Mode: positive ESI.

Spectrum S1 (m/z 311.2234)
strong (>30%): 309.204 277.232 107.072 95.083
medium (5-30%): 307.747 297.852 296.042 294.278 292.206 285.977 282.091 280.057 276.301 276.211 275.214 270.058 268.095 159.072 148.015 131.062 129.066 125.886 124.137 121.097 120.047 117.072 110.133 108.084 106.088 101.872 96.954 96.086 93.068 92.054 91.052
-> Best ion formula, uncertain: C18H31O4+. A better scan would help confirm this. Observed at 17.8 min.

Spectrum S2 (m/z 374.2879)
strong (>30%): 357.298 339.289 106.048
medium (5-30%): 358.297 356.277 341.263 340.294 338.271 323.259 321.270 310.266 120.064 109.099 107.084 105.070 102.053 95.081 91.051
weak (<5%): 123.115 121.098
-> Best ion formula, uncertain: C20H40NO5+. This ion alone may not settle the call. Some main peaks are unassigned, so the spectrum may be mixed. Observed at 18.2 min.

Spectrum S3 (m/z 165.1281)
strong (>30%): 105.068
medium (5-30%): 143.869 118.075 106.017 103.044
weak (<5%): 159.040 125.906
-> Best ion formula, uncertain: C11H17O+. Observed at 18.1 min.
Annotated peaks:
  105.068 = C8H9+ (C3H8O lost)

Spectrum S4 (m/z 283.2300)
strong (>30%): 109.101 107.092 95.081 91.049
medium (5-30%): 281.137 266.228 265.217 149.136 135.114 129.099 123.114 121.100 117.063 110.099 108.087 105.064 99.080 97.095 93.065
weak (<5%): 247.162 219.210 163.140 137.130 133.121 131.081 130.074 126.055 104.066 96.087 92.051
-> Best ion formula, uncertain: C17H31O3+. This ion alone may not settle the call. Some main peaks are unassigned, so the spectrum may be mixed. Observed at 17.4 min.

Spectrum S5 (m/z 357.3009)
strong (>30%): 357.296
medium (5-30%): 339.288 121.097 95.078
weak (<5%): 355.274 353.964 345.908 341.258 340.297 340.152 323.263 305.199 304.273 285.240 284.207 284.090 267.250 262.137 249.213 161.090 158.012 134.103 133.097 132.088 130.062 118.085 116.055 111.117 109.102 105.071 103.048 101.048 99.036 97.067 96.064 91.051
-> Best ion formula, uncertain: C21H41O4+. Observed at 18.2 min.

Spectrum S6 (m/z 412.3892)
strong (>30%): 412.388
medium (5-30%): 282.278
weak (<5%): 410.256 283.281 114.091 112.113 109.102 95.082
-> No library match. Candidate ion formulas, none certain: C24H50N3O2+ (score 0.23, explains 65%). Low-mass fragments fit 109.102 C8H13+. Observed at 17.6 min.

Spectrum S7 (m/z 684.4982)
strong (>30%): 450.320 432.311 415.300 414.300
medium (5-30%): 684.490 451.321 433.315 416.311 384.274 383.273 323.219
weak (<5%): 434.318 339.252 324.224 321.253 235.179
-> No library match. Candidate ion formulas, none certain: C38H71NO7P+ (score 0.31, explains 100%). Observed at 17.4 min.

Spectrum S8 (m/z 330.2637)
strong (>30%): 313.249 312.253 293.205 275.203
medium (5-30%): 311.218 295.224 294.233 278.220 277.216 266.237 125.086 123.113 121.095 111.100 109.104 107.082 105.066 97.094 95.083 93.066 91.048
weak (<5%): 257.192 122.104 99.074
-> The ion is C18H36NO4+. Some main peaks are unassigned, so the spectrum may be mixed. Observed at 17.6 min.

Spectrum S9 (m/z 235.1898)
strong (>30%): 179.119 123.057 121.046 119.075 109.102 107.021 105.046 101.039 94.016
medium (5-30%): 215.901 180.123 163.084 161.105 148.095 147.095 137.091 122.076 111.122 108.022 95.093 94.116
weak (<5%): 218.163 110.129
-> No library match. Formula: undetermined. Observed at 17.4 min.

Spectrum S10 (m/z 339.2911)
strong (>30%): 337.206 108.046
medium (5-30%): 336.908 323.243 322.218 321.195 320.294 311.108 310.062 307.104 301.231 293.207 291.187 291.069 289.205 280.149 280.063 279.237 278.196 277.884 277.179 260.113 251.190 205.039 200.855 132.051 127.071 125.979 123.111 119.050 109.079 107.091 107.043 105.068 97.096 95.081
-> Best ion formula, uncertain: C21H39O3+. This ion alone may not settle the call. Some main peaks are unassigned, so the spectrum may be mixed. Observed at 18.3 min.

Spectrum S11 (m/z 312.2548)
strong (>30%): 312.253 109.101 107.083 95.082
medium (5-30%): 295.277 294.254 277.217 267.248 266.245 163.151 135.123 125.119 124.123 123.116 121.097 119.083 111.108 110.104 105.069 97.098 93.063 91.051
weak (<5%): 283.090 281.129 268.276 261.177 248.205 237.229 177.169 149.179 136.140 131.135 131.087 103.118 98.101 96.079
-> Best ion formula, uncertain: C18H34NO3+. Some main peaks are unassigned, so the spectrum may be mixed. Observed at 17.6 min.

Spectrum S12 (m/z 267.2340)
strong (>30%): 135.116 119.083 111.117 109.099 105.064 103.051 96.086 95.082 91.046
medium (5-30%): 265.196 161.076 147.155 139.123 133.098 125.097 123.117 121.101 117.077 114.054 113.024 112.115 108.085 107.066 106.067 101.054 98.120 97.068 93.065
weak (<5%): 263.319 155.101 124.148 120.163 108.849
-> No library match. Formula: undetermined. Low-mass fragments fit 123.117 C9H15+, 121.101 C9H13+, 111.117 C8H15+. Observed at 18.2 min.

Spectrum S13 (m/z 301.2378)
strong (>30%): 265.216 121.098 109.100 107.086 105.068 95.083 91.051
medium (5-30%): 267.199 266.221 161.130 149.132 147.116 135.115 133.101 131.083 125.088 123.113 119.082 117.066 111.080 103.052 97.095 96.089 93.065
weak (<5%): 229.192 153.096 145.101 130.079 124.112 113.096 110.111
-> Likely formula C17H32O4 ([M+H]+, ion C17H33O4+). Observed at 17.5 min.
Annotated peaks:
  265.216 = C17H29O2+ (2 H2O lost)
  161.130 = C12H17+
  149.132 = C11H17+
  147.116 = C11H15+
  135.115 = C10H15+
  133.101 = C10H13+
  131.083 = C10H11+
  113.096 = C7H13O+
  111.080 = C7H11O+
  109.100 = C8H13+
  107.086 = C8H11+
  105.068 = C8H9+

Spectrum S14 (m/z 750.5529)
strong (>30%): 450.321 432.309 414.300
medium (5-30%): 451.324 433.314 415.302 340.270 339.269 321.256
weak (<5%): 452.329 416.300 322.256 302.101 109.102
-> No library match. Candidate ion formulas, none certain: C43H76NO9+ (score 0.41, explains 90%). Observed at 17.3 min.

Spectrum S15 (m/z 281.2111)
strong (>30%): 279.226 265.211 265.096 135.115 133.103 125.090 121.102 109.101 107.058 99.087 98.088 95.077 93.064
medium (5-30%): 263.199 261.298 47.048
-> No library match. Formula: undetermined. Losses from the precursor: H2O to 263.199. Low-mass fragments fit 121.102 C9H13+, 109.101 C8H13+, 47.048 C2H7O+. Observed at 18.3 min.

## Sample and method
Organism or sample type: Bacteria (unidentified marine isolate)
MS platform: micrOTOF-Q II
Study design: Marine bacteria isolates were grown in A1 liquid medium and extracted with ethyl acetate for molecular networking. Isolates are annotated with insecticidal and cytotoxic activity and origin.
Preparation in this study: Cultures in A1 liquid medium extracted with ethyl acetate; reverse phase C18 LC-MS on micrOTOF-Q II, electrospray positive mode.
Sample metadata: method: C18 reverse phase, ESI positive, micrOTOF-Q II; extract: ethyl acetate; medium: A1 liquid medium; insecticidal activity class: C; material: bacterial culture extract
Study: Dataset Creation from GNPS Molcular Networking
